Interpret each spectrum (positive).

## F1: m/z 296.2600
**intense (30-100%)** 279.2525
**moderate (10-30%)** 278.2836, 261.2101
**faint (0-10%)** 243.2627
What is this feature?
The ion is C18H34NO2+. A better scan would help confirm this. Some main peaks are unassigned, so the spectrum may be mixed. Elutes at 684 s.

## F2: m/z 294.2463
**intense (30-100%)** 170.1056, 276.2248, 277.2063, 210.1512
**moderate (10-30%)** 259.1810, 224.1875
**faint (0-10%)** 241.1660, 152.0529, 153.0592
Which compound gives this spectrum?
The ion is C18H32NO2+. A better scan would help confirm this. Some main peaks are unassigned, so the spectrum may be mixed. Elutes at 689 s.

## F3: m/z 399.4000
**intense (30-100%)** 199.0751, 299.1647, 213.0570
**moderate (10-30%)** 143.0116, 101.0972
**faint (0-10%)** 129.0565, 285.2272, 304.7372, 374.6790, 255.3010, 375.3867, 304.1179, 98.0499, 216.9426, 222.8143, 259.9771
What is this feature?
By mass alone: 129.0565 C6H9O3+, 101.0972 C6H13O+. Elutes at 695 s.

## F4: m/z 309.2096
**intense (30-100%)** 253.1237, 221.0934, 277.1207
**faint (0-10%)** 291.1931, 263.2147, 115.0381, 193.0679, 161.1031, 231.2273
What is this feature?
The ion is C18H29O4+. A better scan would help confirm this. Some main peaks are unassigned, so the spectrum may be mixed. Elutes at 699 s.

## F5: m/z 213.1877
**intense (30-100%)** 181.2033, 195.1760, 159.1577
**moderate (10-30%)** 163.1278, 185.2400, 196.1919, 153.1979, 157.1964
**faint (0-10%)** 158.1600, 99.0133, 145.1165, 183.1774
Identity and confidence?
The ion is C13H25O2+. A better scan would help confirm this. Elutes at 709 s.

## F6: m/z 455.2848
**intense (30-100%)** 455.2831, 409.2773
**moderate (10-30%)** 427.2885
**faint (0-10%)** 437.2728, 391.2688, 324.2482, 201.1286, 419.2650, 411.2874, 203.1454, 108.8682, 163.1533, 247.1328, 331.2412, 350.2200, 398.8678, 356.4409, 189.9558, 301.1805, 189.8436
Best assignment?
Best ion formula, uncertain: C28H39O5+. Estimated probability 0.76. Elutes at 718 s.
Annotated peaks: m/z 201.1286 C14H17O+; m/z 203.1454 C14H19O+; m/z 391.2688 C27H35O2+ (loss of CH2O2 + H2O); m/z 409.2773 C27H37O3+ (loss of CH2O2); m/z 427.2885 C27H39O4+ (loss of CO); m/z 437.2728 C28H37O4+ (loss of H2O); m/z 455.2831 C28H39O5+ (precursor)

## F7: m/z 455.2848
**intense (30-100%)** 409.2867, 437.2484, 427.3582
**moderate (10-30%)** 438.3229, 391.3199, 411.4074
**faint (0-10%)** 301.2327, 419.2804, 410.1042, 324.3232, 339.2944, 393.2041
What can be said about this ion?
Best ion formula, uncertain: C28H39O5+. A better scan would help confirm this. Some main peaks are unassigned, so the spectrum may be mixed. Elutes at 719 s.

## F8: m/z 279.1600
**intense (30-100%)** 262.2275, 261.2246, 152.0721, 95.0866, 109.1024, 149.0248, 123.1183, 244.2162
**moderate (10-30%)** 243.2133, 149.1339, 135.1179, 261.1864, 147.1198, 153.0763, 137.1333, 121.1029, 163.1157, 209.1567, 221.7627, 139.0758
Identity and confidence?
Ion C16H23O4+, likely [M+H]+ of C16H22O4; structure open. Elutes at 723 s.

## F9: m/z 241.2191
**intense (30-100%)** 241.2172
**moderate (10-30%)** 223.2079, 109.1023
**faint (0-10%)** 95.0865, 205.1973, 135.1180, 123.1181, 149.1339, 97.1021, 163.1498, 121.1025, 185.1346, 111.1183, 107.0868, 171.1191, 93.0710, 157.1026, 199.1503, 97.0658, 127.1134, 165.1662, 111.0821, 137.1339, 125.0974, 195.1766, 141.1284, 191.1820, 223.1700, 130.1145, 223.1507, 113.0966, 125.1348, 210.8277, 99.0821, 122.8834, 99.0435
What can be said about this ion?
Ion C15H29O2+, likely [M+H]+ of C15H28O2; structure open. Estimated probability 0.73. Elutes at 730 s.
Annotated peaks: m/z 93.0710 C7H9+ (loss of C8H20O2); m/z 95.0865 C7H11+ (loss of C8H18O2); m/z 97.0658 C6H9O+ (loss of C9H20O); m/z 97.1021 C7H13+ (loss of C8H16O2); m/z 99.0821 C6H11O+ (loss of C9H18O); m/z 107.0868 C8H11+ (loss of C7H18O2); m/z 109.1023 C8H13+ (loss of C7H16O2); m/z 111.0821 C7H11O+ (loss of C8H18O); m/z 111.1183 C8H15+ (loss of C7H14O2); m/z 113.0966 C7H13O+ (loss of C8H16O); m/z 121.1025 C9H13+ (loss of C6H16O2); m/z 123.1181 C9H15+ (loss of C6H14O2); m/z 125.0974 C8H13O+ (loss of C7H16O); m/z 127.1134 C8H15O+ (loss of C7H14O); m/z 137.1339 C10H17+ (loss of C5H12O2); m/z 141.1284 C9H17O+ (loss of C6H12O); m/z 163.1498 C12H19+ (loss of C3H10O2); m/z 165.1662 C12H21+ (loss of C3H8O2); m/z 191.1820 C14H23+ (loss of CH6O2); m/z 195.1766 C13H23O+ (loss of C2H6O); m/z 205.1973 C15H25+ (loss of 2 H2O); m/z 223.2079 C15H27O+ (loss of H2O); m/z 241.2172 C15H29O2+ (precursor)

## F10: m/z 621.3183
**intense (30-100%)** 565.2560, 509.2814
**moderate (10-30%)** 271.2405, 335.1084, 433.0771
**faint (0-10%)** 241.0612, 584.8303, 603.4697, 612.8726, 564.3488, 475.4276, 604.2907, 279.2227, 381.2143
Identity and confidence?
The ion is C33H51O7P2+. A better scan would help confirm this. Elutes at 739 s.

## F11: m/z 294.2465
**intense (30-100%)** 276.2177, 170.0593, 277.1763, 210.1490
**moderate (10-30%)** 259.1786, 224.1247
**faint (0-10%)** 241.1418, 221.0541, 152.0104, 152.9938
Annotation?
The ion is C18H32NO2+. A better scan would help confirm this. Some main peaks are unassigned, so the spectrum may be mixed. Elutes at 751 s.

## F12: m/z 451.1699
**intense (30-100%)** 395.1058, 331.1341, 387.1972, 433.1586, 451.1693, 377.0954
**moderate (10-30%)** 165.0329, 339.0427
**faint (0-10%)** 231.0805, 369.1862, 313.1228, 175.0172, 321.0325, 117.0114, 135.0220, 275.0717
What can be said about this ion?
Losses from the precursor: H2O to 433.1586, C4H8 to 395.1058. Formula candidates: C19H33O8P2+ 0.20. Elutes at 752 s.

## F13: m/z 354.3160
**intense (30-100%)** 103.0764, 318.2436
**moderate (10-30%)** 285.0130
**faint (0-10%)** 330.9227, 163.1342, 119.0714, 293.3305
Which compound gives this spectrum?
By mass alone: 103.0764 C5H11O2+. Elutes at 771 s.

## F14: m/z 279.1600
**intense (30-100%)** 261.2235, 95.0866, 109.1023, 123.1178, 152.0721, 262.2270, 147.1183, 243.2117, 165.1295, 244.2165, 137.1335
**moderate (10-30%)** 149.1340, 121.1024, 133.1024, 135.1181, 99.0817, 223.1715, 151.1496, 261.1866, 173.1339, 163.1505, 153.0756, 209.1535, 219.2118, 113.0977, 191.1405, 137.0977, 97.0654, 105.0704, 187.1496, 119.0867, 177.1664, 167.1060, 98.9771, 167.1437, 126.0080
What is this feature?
By mass alone: 173.1339 C13H17+, 165.1295 C11H17O+, 163.1505 C12H19+, 151.1496 C11H19+, 149.1340 C11H17+, 147.1183 C11H15+, 137.1335 C10H17+, 137.0977 C9H13O+, 135.1181 C10H15+, 133.1024 C10H13+, 123.1178 C9H15+, 121.1024 C9H13+, 119.0867 C9H11+, 113.0977 C7H13O+, 109.1023 C8H13+, 105.0704 C8H9+, 99.0817 C6H11O+, 95.0866 C7H11+. Elutes at 794 s.

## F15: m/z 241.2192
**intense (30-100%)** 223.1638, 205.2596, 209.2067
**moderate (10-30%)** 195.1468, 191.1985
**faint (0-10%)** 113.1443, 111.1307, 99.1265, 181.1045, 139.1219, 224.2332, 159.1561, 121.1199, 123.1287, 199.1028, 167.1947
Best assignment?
Best ion formula, uncertain: C15H29O2+. A better scan would help confirm this. Some main peaks are unassigned, so the spectrum may be mixed. Elutes at 802 s.

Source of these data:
Organism or sample type: Mus musculus
Instrument: LTQ Orbitrap Velos
Preparation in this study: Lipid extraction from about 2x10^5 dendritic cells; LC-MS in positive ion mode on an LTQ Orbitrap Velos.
Time: 4 h
Material: dendritic cells
Treatment: West Nile virus wild type (WNV-NY)
Method: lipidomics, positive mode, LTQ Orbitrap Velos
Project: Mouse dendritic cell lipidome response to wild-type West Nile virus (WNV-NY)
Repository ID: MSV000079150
